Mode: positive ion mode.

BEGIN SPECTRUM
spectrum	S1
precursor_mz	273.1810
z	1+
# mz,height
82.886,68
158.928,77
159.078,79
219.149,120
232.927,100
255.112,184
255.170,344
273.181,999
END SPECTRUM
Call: Neutral losses: H2O to 255.170, 3 H2O to 219.149. Fragments: 255.170 C13H23N2O3+, 219.149 C13H19N2O+. Best ion formula, uncertain: C13H25N2O4+. Observed at 146 s.

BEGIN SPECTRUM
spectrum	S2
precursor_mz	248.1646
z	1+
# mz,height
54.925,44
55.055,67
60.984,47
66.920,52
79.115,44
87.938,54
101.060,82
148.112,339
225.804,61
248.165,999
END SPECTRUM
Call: Ion C15H22NO2+, likely [M+H]+ of C15H21NO2; structure open. A better scan would help confirm this. Confidence 0.81. Observed at 147 s.

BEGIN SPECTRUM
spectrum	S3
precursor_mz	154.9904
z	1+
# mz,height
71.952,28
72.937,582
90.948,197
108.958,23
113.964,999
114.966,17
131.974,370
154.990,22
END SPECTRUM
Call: Likely inorganic or metal-containing ion. Confidence 0.80. Observed at 152 s.

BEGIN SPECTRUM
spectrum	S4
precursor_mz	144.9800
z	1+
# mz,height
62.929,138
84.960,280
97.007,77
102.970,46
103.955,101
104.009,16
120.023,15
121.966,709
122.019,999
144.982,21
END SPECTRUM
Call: Likely inorganic or metal-containing ion. Confidence 0.80. Observed at 153 s.

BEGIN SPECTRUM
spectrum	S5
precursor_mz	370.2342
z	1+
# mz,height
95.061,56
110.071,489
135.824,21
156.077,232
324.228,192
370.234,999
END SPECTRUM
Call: Assigned ions: 324.228 C17H30N3O3+, 156.077 C6H10N3O2+, 110.071 C5H8N3+, 95.061 C5H7N2+. Best ion formula, uncertain: C18H32N3O5+. Class: Carboxylic acids and derivatives. Confidence 0.84. Observed at 153 s.

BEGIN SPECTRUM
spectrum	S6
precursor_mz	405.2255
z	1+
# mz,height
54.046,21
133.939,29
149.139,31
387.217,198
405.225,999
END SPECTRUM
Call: Best ion formula, uncertain: C21H34NaO6+. A better scan would help confirm this. Observed at 154 s.

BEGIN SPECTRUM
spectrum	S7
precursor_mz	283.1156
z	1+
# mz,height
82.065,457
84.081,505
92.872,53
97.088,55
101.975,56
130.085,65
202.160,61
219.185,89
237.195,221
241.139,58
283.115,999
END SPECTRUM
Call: Fragments with one fitting formula: 84.081 C5H10N+, 82.065 C5H8N+. Often a marker: 84.081 (lysine or pipecolate immonium); isomers are possible. Observed at 157 s.

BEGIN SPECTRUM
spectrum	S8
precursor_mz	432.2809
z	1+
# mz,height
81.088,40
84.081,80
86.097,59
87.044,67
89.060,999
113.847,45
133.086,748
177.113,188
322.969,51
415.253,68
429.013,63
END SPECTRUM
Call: Fragment formulas: 133.086 C6H13O3+, 89.060 C4H9O2+. [M+NH4]+ of C18H38O10, probably Nonaethylene glycol, OCCOCCOCCOCCOCCOCCOCCOCCOCCO. Class: Organooxygen compounds. Confidence 0.86. Observed at 158 s.
Possible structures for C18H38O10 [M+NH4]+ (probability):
- Nonaethylene glycol, OCCOCCOCCOCCOCCOCCOCCOCCOCCO (86%)
- not listed (14%)

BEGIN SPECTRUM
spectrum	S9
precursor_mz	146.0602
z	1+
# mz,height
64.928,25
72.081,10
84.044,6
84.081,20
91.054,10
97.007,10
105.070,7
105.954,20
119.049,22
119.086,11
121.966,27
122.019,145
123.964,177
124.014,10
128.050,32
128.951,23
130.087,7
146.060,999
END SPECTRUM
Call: Neutral losses: H2O to 128.050, HCN to 119.049. Fragments: 128.050 C9H6N+, 119.049 C8H7O+, 91.054 C7H7+. The ion is C9H8NO+. Observed at 158 s.

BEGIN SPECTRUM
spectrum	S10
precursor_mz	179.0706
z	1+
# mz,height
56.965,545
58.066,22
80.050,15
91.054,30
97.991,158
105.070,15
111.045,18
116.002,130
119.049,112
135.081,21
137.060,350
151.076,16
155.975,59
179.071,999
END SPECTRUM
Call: Neutral losses: C2H2O to 137.060, C2H4O2 to 119.049. Peaks explained: 137.060 C8H9O2+, 119.049 C8H7O+, 91.054 C7H7+. Ion C10H11O3+, likely [M+H]+ of C10H10O3; structure open. Observed at 159 s.

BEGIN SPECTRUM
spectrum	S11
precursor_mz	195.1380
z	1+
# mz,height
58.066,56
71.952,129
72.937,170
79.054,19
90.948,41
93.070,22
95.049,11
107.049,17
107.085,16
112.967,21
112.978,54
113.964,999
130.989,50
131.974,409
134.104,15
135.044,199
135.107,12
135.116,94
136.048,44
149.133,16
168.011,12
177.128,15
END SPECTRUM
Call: Ion C12H19O2+, likely [M+H]+ of C12H18O2; structure open. Some main peaks are unassigned, so the spectrum may be mixed. Observed at 162 s.

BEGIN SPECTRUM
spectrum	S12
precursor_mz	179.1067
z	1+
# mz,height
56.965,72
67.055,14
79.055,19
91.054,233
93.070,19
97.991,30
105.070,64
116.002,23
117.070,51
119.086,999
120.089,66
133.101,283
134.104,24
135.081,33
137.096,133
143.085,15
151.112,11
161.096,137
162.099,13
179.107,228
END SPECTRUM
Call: Neutral losses: H2O to 161.096, C2H2O to 137.096, CH2O2 to 133.101, C2H4O2 to 119.086. Fragment formulas: 161.096 C11H13O+, 137.096 C9H13O+, 133.101 C10H13+, 119.086 C9H11+, 105.070 C8H9+, 91.054 C7H7+. Ion C11H15O2+, likely [M+H]+ of C11H14O2; structure open. Confidence 0.79. Observed at 163 s.

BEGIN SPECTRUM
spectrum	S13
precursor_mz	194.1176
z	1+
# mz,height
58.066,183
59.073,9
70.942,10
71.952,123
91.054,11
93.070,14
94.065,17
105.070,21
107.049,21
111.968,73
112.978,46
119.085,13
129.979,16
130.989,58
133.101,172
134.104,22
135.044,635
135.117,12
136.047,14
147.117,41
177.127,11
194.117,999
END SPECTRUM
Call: Neutral losses: C3H9N to 135.044. Fragments: 135.044 C8H7O2+, 133.101 C10H13+, 58.066 C3H8N+. Ion C11H16NO2+, likely [M]+ of C11H16NO2; structure open. Confidence 0.79. Observed at 163 s.
Possible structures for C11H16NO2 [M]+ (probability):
- (4-carboxyphenyl)methyl-trimethylazanium, C[N+](C)(C)Cc1ccc(C(=O)O)cc1 (48%)
- (3-carboxyphenyl)methyl-trimethylazanium, C[N+](C)(C)Cc1cccc(C(=O)O)c1 (3%)
- not listed (49%)

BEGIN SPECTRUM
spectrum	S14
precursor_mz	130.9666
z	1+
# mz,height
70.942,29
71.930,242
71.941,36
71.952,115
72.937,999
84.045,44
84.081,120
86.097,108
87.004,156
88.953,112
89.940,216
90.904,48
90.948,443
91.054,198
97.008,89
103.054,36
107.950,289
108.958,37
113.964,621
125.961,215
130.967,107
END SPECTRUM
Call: Likely inorganic or metal-containing ion. Confidence 0.80. Observed at 166 s.

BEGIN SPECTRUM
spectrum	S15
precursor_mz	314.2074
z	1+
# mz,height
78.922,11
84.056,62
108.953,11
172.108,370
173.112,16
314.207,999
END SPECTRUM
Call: Main product ions: 172.108 C7H14N3O2+, 84.056 C3H6N3+. Tentatively CC(C)=CCCC(C(=O)O)C1CN(CC(O)CCO)C(=N)N1 (C15H27N3O4, [M+H]+). Confidence 0.54. Observed at 168 s.
Possible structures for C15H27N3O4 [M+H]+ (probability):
- CC(C)=CCCC(C(=O)O)C1CN(CC(O)CCO)C(=N)N1 (54%)
- not listed (46%)

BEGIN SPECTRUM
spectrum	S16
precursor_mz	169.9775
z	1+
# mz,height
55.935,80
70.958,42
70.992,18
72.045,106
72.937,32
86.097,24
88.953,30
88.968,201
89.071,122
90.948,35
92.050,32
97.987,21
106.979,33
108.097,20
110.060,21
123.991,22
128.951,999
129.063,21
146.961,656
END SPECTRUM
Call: Likely inorganic or metal-containing ion. Confidence 0.80. Observed at 168 s.

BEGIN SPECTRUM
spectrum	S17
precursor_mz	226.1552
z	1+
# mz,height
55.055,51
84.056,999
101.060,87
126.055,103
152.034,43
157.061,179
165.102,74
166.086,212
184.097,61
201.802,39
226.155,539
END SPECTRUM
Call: Ion C11H20N3O2+, likely [M+H]+ of C11H19N3O2; structure open. A better scan would help confirm this. Confidence 0.78. Observed at 170 s.

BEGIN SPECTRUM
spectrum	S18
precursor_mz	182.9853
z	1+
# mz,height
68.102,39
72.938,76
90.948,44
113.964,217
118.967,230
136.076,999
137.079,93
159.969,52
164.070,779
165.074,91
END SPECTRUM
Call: Likely inorganic or metal-containing ion. A better scan would help confirm this. Confidence 0.78. Observed at 170 s.

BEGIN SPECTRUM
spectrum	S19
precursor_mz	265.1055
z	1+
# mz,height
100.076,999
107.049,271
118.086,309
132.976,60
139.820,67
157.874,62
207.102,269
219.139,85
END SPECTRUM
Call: Fragments with one fitting formula: 118.086 C5H12NO2+, 107.049 C7H7O+, 100.076 C5H10NO+. Observed at 171 s.

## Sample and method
Organism or sample type: Rattus
Acquired on: Q Exactive
Study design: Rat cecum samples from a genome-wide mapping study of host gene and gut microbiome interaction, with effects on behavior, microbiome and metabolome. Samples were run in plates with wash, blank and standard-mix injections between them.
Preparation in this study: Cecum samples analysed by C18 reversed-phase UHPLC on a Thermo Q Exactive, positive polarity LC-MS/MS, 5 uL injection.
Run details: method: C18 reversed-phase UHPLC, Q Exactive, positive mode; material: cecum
Project: SEED - Rat Cecum
